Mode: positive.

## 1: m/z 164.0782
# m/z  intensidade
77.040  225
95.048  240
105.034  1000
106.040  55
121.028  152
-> The ion is C10H11O2+. The selected precursor is its M+1 isotope peak. (p = 0.95). RT = 5.1 min

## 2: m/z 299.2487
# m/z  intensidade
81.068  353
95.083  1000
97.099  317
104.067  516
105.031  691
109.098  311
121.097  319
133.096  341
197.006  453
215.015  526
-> No formula scored well. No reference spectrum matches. RT = 6.1 min

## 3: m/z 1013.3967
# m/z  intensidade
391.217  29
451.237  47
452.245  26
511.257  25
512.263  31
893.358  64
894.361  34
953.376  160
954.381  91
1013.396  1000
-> Neutral losses: C2H4O2 to 953.376. No formula scored well. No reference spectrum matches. RT = 6.0 min

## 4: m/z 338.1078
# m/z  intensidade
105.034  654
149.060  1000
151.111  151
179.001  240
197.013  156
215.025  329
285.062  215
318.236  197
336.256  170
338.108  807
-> Tentatively Diethylene glycol dibenzoate, O=C(OCCOCCOC(=O)c1ccccc1)c1ccccc1 (C18H18O5, [M+Na]+). The selected precursor is its M+1 isotope peak. (p = 0.57). RT = 5.0 min

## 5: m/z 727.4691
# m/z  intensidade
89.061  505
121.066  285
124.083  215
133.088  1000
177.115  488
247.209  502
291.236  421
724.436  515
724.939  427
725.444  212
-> Low-mass fragments fit 89.061 C4H9O2+. Commonly read as 89.061 (polyethylene glycol unit), though other structures fit. No formula scored well. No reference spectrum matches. RT = 6.9 min

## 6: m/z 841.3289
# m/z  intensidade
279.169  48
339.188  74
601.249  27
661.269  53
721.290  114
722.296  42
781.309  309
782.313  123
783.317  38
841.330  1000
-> Neutral losses: C2H4O2 to 781.309, C6H12O6 to 661.269. No formula scored well. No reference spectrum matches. RT = 5.7 min

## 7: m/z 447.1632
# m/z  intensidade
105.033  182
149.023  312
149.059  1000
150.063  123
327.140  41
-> Likely formula C23H26O9 ([M+H]+, ion C23H27O9+). Class: Benzene and substituted derivatives. (p = 0.70). RT = 5.2 min.
Ranked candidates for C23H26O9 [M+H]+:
- 13% O=C(OCCOCCOCCOCCOC(=O)c1ccccc1C(=O)O)c1ccccc1 (in silico)
- 6% O=C(OCCOCCOC(=O)c1ccccc1C(=O)OCCOCCO)c1ccccc1 (in silico)
- 81% something else
Peaks:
- 105.033: C7H5O+
- 149.023: C8H5O3+
- 149.059: C9H9O2+

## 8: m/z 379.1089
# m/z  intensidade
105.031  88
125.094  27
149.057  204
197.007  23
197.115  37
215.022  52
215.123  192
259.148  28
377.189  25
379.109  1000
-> Formula candidates: C16H19N4O5S+ 0.16. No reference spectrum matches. RT = 5.6 min

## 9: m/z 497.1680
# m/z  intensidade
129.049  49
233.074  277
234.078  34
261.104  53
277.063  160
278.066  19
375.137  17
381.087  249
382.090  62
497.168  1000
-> Best ion formula, uncertain: C21H30NaO12+. This spectrum alone may not be enough to confirm it. RT = 5.7 min

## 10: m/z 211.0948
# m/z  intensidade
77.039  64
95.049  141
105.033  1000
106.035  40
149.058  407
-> [M+H]+ of C11H14O4, probably 2-(2-Hydroxyethoxy)ethyl benzoate, O=C(OCCOCCO)c1ccccc1. Class: Benzene and substituted derivatives. (p = 0.75). RT = 5.4 min.
Ranked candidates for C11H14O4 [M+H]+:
- 75% 2-(2-Hydroxyethoxy)ethyl benzoate, O=C(OCCOCCO)c1ccccc1
- 25% something else
Peaks:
- 77.039: C6H5+ phenyl
- 95.049: C6H7O+
- 105.033: C7H5O+ benzoyl

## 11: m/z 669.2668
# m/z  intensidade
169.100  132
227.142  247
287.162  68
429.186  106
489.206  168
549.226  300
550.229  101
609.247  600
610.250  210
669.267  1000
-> Best ion formula, uncertain: C30H46NaO15+. This scan alone may not settle the call. (p = 0.70). RT = 5.3 min.
Peaks:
- 287.162: C16H24NaO3+
- 429.186: C22H30NaO7+
- 489.206: C24H34NaO9+
- 549.226: C24H37O14+
- 609.247: C28H42NaO13+ (loss of C2H4O2)

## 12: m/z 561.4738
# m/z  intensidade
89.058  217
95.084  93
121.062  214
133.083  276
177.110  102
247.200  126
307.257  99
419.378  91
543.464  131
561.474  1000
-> Neutral losses: H2O to 543.464. No formula scored well. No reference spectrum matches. RT = 6.9 min

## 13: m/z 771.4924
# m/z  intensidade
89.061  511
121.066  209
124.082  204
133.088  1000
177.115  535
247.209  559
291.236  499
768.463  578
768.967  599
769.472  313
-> Low-mass fragments fit 89.061 C4H9O2+. Commonly read as 89.061 (polyethylene glycol unit), though other structures fit. No formula scored well. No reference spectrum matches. RT = 6.9 min

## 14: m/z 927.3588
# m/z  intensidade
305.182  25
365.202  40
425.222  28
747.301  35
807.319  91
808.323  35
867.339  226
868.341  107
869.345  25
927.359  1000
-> Neutral losses: C2H4O2 to 867.339, C6H12O6 to 747.301. No formula scored well. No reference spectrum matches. RT = 5.9 min

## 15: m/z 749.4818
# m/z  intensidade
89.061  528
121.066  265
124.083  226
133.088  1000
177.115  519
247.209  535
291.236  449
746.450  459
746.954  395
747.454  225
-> Low-mass fragments fit 89.061 C4H9O2+. Commonly read as 89.061 (polyethylene glycol unit), though other structures fit. No formula scored well. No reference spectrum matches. RT = 6.9 min

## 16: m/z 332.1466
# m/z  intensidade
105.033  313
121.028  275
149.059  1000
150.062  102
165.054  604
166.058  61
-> [M+NH4]+ of C18H18O5, probably Diethylene glycol dibenzoate, O=C(OCCOCCOC(=O)c1ccccc1)c1ccccc1. Class: Benzene and substituted derivatives. This scan alone may not settle the call. (p = 0.80). RT = 5.2 min.
Ranked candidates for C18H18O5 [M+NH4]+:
- 80% Diethylene glycol dibenzoate, O=C(OCCOCCOC(=O)c1ccccc1)c1ccccc1
- 20% something else
Peaks:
- 105.033: C7H5O+ benzoyl
- 121.028: C7H5O2+ (piece *OC(=O)c1ccccc1)
- 149.059: C9H9O2+ (piece *CCOC(=O)c1ccccc1)
- 165.054: C9H9O3+ (piece *OCCOC(=O)c1ccccc1)

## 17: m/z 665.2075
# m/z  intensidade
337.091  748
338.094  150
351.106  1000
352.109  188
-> Formula candidates: C31H37O16+ 0.48. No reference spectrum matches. RT = 6.4 min

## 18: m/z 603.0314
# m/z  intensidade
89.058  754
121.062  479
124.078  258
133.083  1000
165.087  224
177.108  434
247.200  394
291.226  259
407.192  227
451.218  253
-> No formula scored well. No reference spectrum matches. RT = 6.9 min

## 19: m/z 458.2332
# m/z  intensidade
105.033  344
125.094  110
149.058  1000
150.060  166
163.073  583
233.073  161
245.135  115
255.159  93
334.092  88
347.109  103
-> Best ion formula, uncertain: C22H36NO9+. This scan alone may not settle the call. Much of the strong signal is not assigned to this ion. RT = 5.4 min

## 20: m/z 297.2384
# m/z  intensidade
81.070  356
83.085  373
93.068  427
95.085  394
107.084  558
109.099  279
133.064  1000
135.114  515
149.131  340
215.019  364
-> Low-mass fragments fit 83.085 C6H11+. No formula scored well. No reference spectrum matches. RT = 5.5 min

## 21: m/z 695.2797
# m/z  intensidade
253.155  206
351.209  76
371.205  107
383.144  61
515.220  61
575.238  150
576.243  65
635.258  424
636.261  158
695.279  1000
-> Neutral losses: C2H4O2 to 635.258, C6H12O6 to 515.220. No formula scored well. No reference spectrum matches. RT = 5.5 min

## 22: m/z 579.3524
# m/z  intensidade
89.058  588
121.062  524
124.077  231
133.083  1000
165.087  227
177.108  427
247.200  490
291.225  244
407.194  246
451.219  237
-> Low-mass fragments fit 89.058 C4H9O2+. Commonly read as 89.058 (polyethylene glycol unit), though other structures fit. No formula scored well. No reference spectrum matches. RT = 6.9 min

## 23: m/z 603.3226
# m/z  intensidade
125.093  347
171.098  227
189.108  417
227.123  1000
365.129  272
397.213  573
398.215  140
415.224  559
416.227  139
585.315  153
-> Neutral losses: H2O to 585.315. No formula scored well. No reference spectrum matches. RT = 5.8 min

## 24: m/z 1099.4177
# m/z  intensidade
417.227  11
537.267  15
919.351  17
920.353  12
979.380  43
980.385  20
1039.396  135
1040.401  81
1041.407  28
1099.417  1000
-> Neutral losses: C2H4O2 to 1039.396, C6H12O6 to 919.351. No formula scored well. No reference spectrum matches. RT = 6.2 min

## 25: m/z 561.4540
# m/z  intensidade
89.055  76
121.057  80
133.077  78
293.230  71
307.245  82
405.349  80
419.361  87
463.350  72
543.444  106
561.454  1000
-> Neutral losses: H2O to 543.444. No formula scored well. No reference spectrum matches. RT = 6.9 min

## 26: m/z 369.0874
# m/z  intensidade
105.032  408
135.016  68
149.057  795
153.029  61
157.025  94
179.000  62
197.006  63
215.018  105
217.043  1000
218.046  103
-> Formula candidates: C14H17N4O6S+ 0.23. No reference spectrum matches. RT = 5.7 min

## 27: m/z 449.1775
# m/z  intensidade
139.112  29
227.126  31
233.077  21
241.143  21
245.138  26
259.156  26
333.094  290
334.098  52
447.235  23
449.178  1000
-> Best ion formula, uncertain: C21H30NaO9+. This scan alone may not settle the call. (p = 0.87). RT = 5.1 min.
Peaks:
- 139.112: C9H15O+
- 233.077: C11H14NaO4+
- 259.156: C13H23O5+
- 333.094: C15H18NaO7+
- 449.178: precursor

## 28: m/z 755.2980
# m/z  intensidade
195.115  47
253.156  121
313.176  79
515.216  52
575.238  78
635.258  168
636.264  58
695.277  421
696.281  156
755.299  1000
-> Neutral losses: C2H4O2 to 695.277, C6H12O6 to 575.238. No formula scored well. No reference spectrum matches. RT = 5.5 min

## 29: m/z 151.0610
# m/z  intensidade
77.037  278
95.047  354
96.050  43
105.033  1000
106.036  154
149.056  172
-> Likely formula C6H6N4O ([M+H]+, ion C6H7N4O+). This scan alone may not settle the call. (p = 0.84). RT = 6.0 min

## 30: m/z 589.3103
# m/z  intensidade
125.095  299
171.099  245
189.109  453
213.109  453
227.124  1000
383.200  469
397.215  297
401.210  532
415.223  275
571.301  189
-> Neutral losses: H2O to 571.301. No formula scored well. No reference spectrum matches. RT = 5.6 min

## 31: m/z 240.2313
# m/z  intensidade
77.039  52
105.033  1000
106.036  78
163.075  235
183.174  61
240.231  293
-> The ion is C15H30NO+. This scan alone may not settle the call. RT = 5.2 min

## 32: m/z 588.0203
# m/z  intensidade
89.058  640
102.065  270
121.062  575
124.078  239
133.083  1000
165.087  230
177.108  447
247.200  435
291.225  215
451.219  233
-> No formula scored well. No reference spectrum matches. RT = 6.9 min

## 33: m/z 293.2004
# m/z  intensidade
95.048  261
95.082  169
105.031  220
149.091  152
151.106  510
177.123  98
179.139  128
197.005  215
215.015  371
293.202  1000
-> No formula scored well. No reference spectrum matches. RT = 6.3 min

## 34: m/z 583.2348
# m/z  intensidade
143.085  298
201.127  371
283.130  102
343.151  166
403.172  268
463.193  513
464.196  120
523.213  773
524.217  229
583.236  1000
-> Best ion formula, uncertain: C26H40NaO13+. (p = 0.58). RT = 5.1 min.
Peaks:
- 283.130: C16H20NaO3+
- 343.151: C18H24NaO5+
- 403.172: C20H28NaO7+
- 523.213: C24H36NaO11+ (loss of C2H4O2)
- 583.236: precursor

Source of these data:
Source: Homo sapiens
Mass spectrometer: maXis
Preparation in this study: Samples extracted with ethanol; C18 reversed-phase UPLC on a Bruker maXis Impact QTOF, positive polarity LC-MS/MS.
Method: C18 RP-UPLC maXis Impact positive mode
Material: oral cavity swab
Clinical group: healthy late preterm infant
Repository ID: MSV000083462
